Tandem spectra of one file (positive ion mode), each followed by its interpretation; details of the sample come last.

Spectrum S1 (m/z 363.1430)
345.140: 100.0, 305.157: 57.2, 317.142: 50.0, 327.124: 47.7 <C19H19O5+>, 299.130: 43.2, 257.115: 37.3, 281.118: 37.0 <C18H17O3+>, 239.105: 31.6, 253.123: 31.1 <C17H17O2+>, 167.070: 30.3 <C9H11O3+>
-> Ion formula probably C19H23O7+. tR 231 s.

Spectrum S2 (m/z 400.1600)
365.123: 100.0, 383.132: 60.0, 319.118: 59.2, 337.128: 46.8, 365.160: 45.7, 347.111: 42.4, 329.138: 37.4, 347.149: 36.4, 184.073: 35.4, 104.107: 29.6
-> Losses from the precursor: H2O + NH3 to 365.123. Fragments with one fitting formula: 104.107 C5H14NO+. tR 232 s.

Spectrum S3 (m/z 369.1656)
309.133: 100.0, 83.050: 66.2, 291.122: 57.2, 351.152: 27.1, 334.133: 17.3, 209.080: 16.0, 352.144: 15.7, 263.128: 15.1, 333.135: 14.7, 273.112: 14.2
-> Tentative formulas, best first: C17H25N2O7+, score 0.73. The first would be C17H24N2O7 as [M+H]+. Assuming C17H25N2O7+: main product ions: 309.133 C16H21O6+, 291.122 C16H19O5+, 273.112 C16H17O4+, 263.128 C15H19O4+, 83.050 C5H7O+. tR 233 s.

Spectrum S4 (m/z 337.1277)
319.125: 100.0, 175.076: 72.7 <C11H11O2+>, 231.100: 67.2, 273.113: 67.1 <C16H17O4+>, 319.164: 62.5, 301.108: 55.7 <C17H17O5+>, 187.111: 52.0 <C13H15O+>, 203.107: 46.2 <C13H15O2+>, 291.127: 45.9, 189.091: 43.6 <C12H13O2+>
-> Ion formula C17H21O7+; adduct and structure open. tR 237 s.

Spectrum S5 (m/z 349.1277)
331.121: 100.0, 303.130: 71.7, 331.165: 65.6, 215.107: 62.5 <C14H15O2+>, 187.112: 61.2 <C13H15O+>, 285.113: 57.3 <C17H17O4+>, 243.100: 54.4, 189.128: 51.4 <C13H17O+>, 257.118: 48.6 <C16H17O3+>, 171.117: 47.9 <C13H15+>
-> Likely formula C18H20O7 ([M+H]+, ion C18H21O7+). tR 238 s.

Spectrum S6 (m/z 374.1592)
374.161: 100.0 <precursor>, 356.153: 7.6, 339.144: 6.0, 339.108: 5.3, 321.133: 5.1 <C17H21O6+>, 356.109: 3.3, 330.172: 3.0 <C19H24NO4+>, 328.157: 3.0, 293.138: 3.0 <C16H21O5+>, 293.102: 2.7 <C15H17O6+>
-> Ion formula probably C20H24NO6+. This scan alone may not settle the call. tR 238 s.

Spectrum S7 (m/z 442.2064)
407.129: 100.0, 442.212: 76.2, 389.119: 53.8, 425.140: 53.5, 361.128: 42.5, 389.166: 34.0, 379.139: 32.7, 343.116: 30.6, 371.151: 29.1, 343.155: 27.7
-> No confident match or formula. tR 242 s.

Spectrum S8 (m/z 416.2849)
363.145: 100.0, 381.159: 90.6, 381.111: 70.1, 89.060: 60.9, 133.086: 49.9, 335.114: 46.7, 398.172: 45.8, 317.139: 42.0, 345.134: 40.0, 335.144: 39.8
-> Fragments with one fitting formula: 133.086 C6H13O3+, 89.060 C4H9O2+. tR 243 s.

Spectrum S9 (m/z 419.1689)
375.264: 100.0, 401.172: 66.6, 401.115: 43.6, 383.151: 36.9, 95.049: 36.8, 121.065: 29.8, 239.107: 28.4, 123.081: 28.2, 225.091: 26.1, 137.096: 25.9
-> Losses from the precursor: C6H12O6 to 239.107. Fragments with one fitting formula: 137.096 C9H13O+, 123.081 C8H11O+, 121.065 C8H9O+, 95.049 C6H7O+. tR 244 s.

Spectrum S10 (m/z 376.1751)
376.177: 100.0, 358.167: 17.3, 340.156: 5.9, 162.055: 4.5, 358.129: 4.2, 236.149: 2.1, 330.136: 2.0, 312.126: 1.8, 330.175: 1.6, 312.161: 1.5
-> Ion formula probably C20H26NO6+. tR 244 s.

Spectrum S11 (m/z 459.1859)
341.123: 100.0 <C16H21O8+>, 193.086: 17.9 <C11H13O3+>, 125.060: 13.8 <C7H9O2+>, 323.112: 13.8 <C16H19O7+>, 165.091: 12.9 <C10H13O2+>, 153.091: 12.8 <C9H13O2+>, 109.065: 12.1 <C7H9O+>, 139.039: 11.0 <C7H7O3+>, 235.096: 10.9 <C13H15O4+>, 217.086: 10.1 <C13H13O3+>
-> Ion formula probably C21H31O11+. tR 245 s.

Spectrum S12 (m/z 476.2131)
341.123: 100.0 <C16H21O8+>, 193.086: 13.7 <C11H13O3+>, 369.118: 13.4, 423.167: 11.9 <C21H27O9+>, 351.108: 11.8, 459.189: 11.7, 441.178: 11.1 <C21H29O10+>, 323.112: 9.8, 139.039: 9.1 <C7H7O3+>, 405.155: 8.9 <C21H25O8+>
-> Ion formula probably C21H34NO11+. tR 246 s.

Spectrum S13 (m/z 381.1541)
381.155: 100.0 <precursor>, 363.146: 60.5, 345.134: 46.6 <C19H21O6+>, 257.117: 36.0 <C16H17O3+>, 317.139: 35.0 <C18H21O5+>, 299.128: 34.0 <C18H19O4+>, 364.141: 32.9, 215.106: 27.5, 177.090: 26.5 <C11H13O2+>, 229.122: 25.1 <C15H17O2+>
-> Likely formula C19H24O8 ([M+H]+, ion C19H25O8+). This scan alone may not settle the call. tR 246 s.

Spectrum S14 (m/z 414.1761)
379.138: 100.0, 361.128: 87.7 <C19H21O7+>, 333.133: 71.5, 397.153: 43.0, 315.123: 42.9 <C18H19O5+>, 361.166: 33.8, 351.144: 32.1 <C18H23O7+>, 343.118: 27.5 <C19H19O6+>, 245.116: 25.8, 343.150: 25.4
-> Likely formula C19H24O9 ([M+NH4]+, ion C19H28NO9+). tR 247 s.

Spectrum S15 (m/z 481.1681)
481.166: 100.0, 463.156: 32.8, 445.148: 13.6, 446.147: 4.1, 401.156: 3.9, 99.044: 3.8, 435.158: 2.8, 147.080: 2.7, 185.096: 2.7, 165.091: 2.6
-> Losses from the precursor: 2 H2O to 445.148. Fragments with one fitting formula: 99.044 C5H7O2+. tR 247 s.

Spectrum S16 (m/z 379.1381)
379.141: 100.0 <precursor>, 361.131: 51.3, 361.171: 32.4, 343.155: 30.6, 109.065: 27.0 <C7H9O+>, 333.135: 25.5, 315.124: 25.3 <C18H19O5+>, 343.117: 24.4 <C19H19O6+>, 227.107: 23.3 <C15H15O2+>, 362.123: 22.4
-> Ion formula probably C19H23O8+. tR 248 s.

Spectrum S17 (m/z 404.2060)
404.209: 100.0 <precursor>, 150.091: 12.8 <C9H12NO+>, 386.200: 12.7, 122.060: 8.1 <C7H8NO+>, 207.065: 2.6 <C11H11O4+>, 190.086: 1.7 <C11H12NO2+>, 351.146: 1.3, 368.157: 1.1, 369.154: 1.0, 206.083: 1.0
-> Likely formula C22H29NO6 ([M+H]+, ion C22H30NO6+). tR 248 s.
Chance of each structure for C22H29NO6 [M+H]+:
Hydroxystemofoline, CCC(O)CC12C3CC4C5C(C)C(=C6OC(=O)C(C)=C6OC)OC5(O3)C1CCN42: 0.10
not listed: 0.90

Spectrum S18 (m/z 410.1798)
375.146: 100.0, 393.161: 64.0, 329.139: 59.5 <C19H21O5+>, 357.133: 53.9 <C20H21O6+>, 393.117: 43.4, 375.101: 41.5, 392.127: 39.2, 347.149: 37.5 <C19H23O6+>, 311.128: 35.7 <C19H19O4+>, 269.117: 33.5 <C17H17O3+>
-> Likely formula C20H24O8 ([M+NH4]+, ion C20H28NO8+). This scan alone may not settle the call. tR 249 s.

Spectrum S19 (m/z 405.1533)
405.158: 100.0 <precursor>, 387.151: 29.9, 387.200: 29.9, 150.091: 15.6, 151.095: 14.8, 323.129: 13.9 <C20H19O4+>, 173.096: 13.8 <C12H13O+>, 281.118: 13.7 <C18H17O3+>, 369.132: 13.2, 341.139: 12.8 <C20H21O5+>
-> Ion formula probably C21H25O8+. tR 250 s.

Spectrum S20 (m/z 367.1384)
367.138: 100.0 <precursor>, 349.130: 61.5, 303.124: 34.7 <C17H19O5+>, 350.122: 34.6, 331.117: 33.8 <C18H19O6+>, 215.106: 33.6 <C14H15O2+>, 201.091: 30.0 <C13H13O2+>, 331.152: 29.7, 243.101: 28.9 <C15H15O3+>, 321.133: 27.9 <C17H21O6+>
-> Likely formula C18H22O8 ([M+H]+, ion C18H23O8+). tR 251 s.

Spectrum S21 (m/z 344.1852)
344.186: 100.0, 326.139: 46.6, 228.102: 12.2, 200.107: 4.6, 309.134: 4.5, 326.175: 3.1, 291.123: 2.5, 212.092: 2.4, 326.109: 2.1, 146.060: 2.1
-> Ion formula probably C20H26NO4+. This scan alone may not settle the call. tR 252 s.

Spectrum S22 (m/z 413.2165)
377.196: 100.0 <C21H29O6+>, 111.081: 79.3 <C7H11O+>, 289.143: 65.5, 359.186: 46.5 <C21H27O5+>, 413.214: 44.1 <precursor>, 215.143: 40.1 <C15H19O+>, 193.122: 36.9 <C12H17O2+>, 317.175: 35.5 <C19H25O4+>, 175.112: 35.0 <C12H15O+>, 271.133: 34.2
-> Likely formula C21H32O8 ([M+H]+, ion C21H33O8+). tR 255 s.

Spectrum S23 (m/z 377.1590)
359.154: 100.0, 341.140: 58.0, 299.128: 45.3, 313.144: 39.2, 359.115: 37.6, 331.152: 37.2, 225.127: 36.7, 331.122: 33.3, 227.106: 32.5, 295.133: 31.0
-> Losses from the precursor: 2 H2O to 341.140, CH2O2 + H2O to 313.144. tR 255 s.

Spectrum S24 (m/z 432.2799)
89.060: 100.0 <C4H9O2+ from *CCOCCO>, 133.086: 73.0 <C6H13O3+ from *CCOCCOCCO>, 415.254: 17.2 <C18H39O10+>, 177.112: 17.0 <C8H17O4+ from *CCOCCOCCOCCO>, 87.045: 6.2 <C4H7O2+>, 221.138: 2.9, 371.228: 2.5, 131.070: 2.4, 327.201: 2.1
-> Likely Nonaethylene glycol, OCCOCCOCCOCCOCCOCCOCCOCCOCCO (C18H38O10, [M+NH4]+). tR 256 s.
Chance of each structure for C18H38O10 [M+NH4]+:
Nonaethylene glycol, OCCOCCOCCOCCOCCOCCOCCOCCOCCO: 0.88
not listed: 0.12

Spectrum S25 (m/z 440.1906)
405.158: 100.0, 387.145: 76.9 <C21H23O7+>, 423.128: 54.1, 405.116: 42.2, 341.139: 41.9 <C20H21O5+>, 359.151: 38.8 <C20H23O6+>, 423.170: 38.1, 377.119: 35.9, 359.109: 31.1, 377.164: 29.6
-> Likely formula C21H26O9 ([M+NH4]+, ion C21H30NO9+). tR 257 s.

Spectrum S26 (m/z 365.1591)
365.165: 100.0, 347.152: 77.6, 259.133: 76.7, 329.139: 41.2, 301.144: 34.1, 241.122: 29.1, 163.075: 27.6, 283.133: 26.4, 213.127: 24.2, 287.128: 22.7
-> Losses from the precursor: 2 H2O to 329.139, CH2O2 + H2O to 301.144. tR 258 s.

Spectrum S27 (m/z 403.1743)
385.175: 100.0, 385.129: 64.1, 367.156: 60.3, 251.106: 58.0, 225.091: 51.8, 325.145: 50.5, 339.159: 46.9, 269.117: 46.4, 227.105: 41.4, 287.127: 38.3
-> Losses from the precursor: CH2O2 + H2O to 339.159. tR 259 s.

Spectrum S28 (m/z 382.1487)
319.154: 100.0, 168.102: 52.0 <C9H14NO2+>, 347.149: 43.0, 347.112: 35.6 <C18H19O7+>, 365.123: 35.0 <C18H21O8+>, 329.138: 28.4, 150.091: 26.9 <C9H12NO+>, 301.143: 24.1, 365.160: 22.7, 319.118: 21.2 <C17H19O6+>
-> Ion formula C18H24NO8+; adduct and structure open. tR 260 s.

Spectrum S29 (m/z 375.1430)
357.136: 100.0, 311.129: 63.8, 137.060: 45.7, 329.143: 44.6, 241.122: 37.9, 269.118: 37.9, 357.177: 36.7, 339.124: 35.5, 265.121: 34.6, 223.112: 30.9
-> Losses from the precursor: 2 H2O to 339.124, CH2O2 + H2O to 311.129. tR 261 s.

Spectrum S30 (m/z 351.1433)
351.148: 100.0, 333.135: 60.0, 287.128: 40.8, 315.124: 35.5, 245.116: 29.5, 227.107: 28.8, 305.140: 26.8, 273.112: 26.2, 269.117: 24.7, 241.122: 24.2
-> Losses from the precursor: 2 H2O to 315.124, CH2O2 + H2O to 287.128. tR 262 s.

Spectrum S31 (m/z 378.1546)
378.156: 100.0 <precursor>, 360.148: 29.9, 314.140: 17.9 <C18H20NO4+>, 360.183: 17.7, 361.127: 17.0, 332.152: 16.2, 343.118: 14.4 <C19H19O6+>, 342.135: 13.8 <C19H20NO5+>, 342.172: 13.1, 315.124: 11.9 <C18H19O5+>
-> Likely formula C19H23NO7 ([M+H]+, ion C19H24NO7+). tR 262 s.
Chance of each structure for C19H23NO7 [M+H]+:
Abybetaomicin B, CC1CC(C)C2(O)CC(=NO2)C2C(O)C3OC4=C(C(=O)OC42CC3C)C1=O: 0.05
abyssomicin G, CC1CC(C)C(=O)C2=C3OC4C(C)CC3(OC2=O)C(C(=NO)CC1=O)C4O: 0.05
not listed: 0.90

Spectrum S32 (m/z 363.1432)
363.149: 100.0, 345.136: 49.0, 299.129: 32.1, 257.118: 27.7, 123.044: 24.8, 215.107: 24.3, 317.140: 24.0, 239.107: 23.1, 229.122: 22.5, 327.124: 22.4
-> Losses from the precursor: 2 H2O to 327.124, CH2O2 + H2O to 299.129. Fragments with one fitting formula: 123.044 C7H7O2+. tR 265 s.

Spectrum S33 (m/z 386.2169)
386.218: 100.0 <precursor>, 324.216: 70.3 <C18H30NO4+>, 340.212: 65.1 <C18H30NO5+>, 351.144: 17.0, 368.206: 13.3, 333.133: 12.2, 305.138: 8.3 <C17H21O5+>, 287.128: 7.5 <C17H19O4+>, 369.156: 6.7, 312.207: 5.1
-> Ion formula probably C19H32NO7+. This spectrum alone may not be enough to confirm it. tR 265 s.

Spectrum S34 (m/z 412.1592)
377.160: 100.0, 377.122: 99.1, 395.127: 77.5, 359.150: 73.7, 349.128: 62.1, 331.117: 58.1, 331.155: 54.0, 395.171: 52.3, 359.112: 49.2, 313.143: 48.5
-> Ion formula C19H26NO9+; adduct and structure open. tR 267 s.

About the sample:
Source given for the study: environmental samples
Instrument: Q Exactive
Preparation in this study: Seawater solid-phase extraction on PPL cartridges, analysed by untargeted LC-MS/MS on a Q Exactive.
Material: coastal sea water DOM
Extract: PPL solid-phase extraction
Title: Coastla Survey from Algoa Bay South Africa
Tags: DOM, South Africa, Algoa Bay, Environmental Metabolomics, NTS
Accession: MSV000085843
